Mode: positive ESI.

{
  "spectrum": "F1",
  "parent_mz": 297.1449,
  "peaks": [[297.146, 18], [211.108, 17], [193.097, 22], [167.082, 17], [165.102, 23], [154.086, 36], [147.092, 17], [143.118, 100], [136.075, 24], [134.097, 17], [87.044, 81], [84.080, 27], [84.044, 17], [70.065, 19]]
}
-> Precursor loses C5H8O4 to 165.102. Low-mass fragments fit 154.086 C8H12NO2+, 143.118 C7H15N2O+, 87.044 C4H7O2+. Ranked ion formulas (unconfirmed): C14H21N2O5+ (score 0.62, explains 90%). If right, neutral C14H20N2O5, [M+H]+. Retention 80 s.

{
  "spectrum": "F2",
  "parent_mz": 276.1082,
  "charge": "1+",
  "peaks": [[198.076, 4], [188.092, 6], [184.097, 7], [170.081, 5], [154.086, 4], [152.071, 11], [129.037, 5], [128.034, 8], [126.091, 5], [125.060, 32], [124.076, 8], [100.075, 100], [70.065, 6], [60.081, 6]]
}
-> Precursor loses C6H8O6 to 100.075. Likely formula C11H17NO7 ([M+H]+, ion C11H18NO7+). Estimated probability 0.85. Retention 78 s.

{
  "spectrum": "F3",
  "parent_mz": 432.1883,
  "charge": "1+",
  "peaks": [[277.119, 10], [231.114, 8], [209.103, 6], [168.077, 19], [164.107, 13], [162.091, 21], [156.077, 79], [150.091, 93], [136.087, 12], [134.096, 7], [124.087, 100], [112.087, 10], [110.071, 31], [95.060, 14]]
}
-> Low-mass fragments fit 156.077 C6H10N3O2+, 150.091 C9H12NO+, 124.087 C6H10N3+. Ranked ion formulas (unconfirmed): C20H26N5O6+ (score 0.70, explains 97%). If right, neutral C20H25N5O6, [M+H]+. Retention 79 s.

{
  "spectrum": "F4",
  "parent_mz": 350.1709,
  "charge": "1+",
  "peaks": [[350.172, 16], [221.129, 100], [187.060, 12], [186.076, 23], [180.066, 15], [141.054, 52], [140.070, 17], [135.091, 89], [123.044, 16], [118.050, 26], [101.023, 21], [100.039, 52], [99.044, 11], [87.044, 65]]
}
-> Precursor loses C5H7NO3 to 221.129. Tentative composition C17H24N3O5+. This ion alone may not settle the call. Estimated probability 0.64. Retention 86 s.

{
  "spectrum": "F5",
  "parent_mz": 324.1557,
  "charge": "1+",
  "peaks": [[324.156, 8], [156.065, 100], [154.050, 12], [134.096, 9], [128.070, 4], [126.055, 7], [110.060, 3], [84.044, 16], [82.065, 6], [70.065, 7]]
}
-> Tentative composition C15H22N3O5+. Estimated probability 0.58. Retention 79 s.

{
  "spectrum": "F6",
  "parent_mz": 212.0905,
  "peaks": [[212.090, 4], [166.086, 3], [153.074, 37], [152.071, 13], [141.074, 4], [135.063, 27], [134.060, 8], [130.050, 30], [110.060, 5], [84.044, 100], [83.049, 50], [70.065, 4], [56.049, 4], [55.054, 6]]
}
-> Low-mass fragments fit 130.050 C5H8NO3+, 84.044 C4H6NO+, 83.049 C5H7O+. Retention 82 s.

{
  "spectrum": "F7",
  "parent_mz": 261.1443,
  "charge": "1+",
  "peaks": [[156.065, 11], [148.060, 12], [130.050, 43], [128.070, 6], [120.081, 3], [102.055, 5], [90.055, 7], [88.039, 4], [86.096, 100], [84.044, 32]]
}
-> Tentatively Leu-Glu, CC(C)CC(N)C(=O)NC(CCC(=O)O)C(=O)O or a related isomer (C11H20N2O5, [M+H]+). Estimated probability 0.60. Retention 79 s.

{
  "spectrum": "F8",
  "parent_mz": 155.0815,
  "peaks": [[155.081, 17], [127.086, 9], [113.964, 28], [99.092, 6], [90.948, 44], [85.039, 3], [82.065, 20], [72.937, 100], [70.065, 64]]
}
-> Tentative composition C7H11N2O2+. Much of the strong signal is not assigned to this ion. Retention 81 s.

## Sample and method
Source: Amycolatopsis japonicum
MS platform: Orbitrap ID-X
Preparation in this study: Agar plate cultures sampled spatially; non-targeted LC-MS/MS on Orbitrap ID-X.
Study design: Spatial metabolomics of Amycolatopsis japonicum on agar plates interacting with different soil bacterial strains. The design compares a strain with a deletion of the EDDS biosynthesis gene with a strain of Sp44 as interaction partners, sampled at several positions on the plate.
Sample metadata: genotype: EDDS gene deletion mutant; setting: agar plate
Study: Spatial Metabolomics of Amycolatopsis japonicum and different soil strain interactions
